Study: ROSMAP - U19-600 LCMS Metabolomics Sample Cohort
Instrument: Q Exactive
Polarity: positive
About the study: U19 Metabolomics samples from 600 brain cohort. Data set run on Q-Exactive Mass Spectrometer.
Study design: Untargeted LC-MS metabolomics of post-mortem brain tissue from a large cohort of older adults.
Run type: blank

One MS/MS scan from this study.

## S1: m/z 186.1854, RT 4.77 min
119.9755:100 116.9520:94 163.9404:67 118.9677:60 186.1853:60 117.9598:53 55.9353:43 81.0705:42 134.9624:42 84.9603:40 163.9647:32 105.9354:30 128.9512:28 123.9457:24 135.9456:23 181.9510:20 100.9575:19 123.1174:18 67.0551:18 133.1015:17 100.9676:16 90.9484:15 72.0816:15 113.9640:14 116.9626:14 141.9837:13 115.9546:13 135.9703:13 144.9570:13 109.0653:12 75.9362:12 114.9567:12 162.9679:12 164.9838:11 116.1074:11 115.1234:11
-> Ion formula probably C11H24NO+. Much of the strong signal is not assigned to this ion.
